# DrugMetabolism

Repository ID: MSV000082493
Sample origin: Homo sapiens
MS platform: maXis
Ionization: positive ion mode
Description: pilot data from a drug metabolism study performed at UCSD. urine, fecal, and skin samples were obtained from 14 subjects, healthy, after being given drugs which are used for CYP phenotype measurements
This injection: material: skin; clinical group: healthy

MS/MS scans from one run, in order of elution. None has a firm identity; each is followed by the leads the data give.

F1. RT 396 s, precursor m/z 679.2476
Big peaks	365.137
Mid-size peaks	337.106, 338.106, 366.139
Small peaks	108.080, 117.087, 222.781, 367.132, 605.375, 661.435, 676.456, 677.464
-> Formula: undetermined. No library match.

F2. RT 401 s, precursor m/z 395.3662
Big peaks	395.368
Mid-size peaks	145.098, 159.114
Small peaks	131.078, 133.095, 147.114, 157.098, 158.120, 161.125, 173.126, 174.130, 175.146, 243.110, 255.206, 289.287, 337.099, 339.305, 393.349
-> Tentative composition C29H47+. This scan alone may not settle the call.

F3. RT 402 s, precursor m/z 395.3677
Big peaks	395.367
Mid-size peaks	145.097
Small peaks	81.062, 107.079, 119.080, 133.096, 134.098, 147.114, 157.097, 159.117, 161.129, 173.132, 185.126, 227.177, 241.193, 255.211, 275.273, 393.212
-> Tentative composition C29H47+.

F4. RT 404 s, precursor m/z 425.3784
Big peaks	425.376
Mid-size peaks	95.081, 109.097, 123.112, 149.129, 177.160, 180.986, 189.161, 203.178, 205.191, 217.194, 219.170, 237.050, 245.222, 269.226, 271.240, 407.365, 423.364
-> The ion is C30H49O+.

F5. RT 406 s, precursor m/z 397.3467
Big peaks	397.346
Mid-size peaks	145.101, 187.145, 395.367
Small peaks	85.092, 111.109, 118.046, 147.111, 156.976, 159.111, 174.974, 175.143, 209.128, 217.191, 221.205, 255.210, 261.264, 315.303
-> The ion is C28H45O+. This scan alone may not settle the call.

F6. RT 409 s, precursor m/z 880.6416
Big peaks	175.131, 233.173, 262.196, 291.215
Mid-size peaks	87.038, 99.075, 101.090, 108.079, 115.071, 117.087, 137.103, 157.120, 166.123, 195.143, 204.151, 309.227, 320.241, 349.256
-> Small ions: 166.123 C10H16NO+. Formula: undetermined. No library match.

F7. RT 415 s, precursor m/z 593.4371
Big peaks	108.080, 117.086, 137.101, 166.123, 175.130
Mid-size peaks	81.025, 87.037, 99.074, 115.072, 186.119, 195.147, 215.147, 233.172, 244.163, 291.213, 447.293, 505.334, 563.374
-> Small ions: 166.123 C10H16NO+. Formula: undetermined. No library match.

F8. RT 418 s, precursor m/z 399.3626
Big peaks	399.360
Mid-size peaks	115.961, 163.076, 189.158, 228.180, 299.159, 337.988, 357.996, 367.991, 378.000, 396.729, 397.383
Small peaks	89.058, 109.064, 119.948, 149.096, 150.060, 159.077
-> Tentative composition C28H47O+. This scan alone may not settle the call.
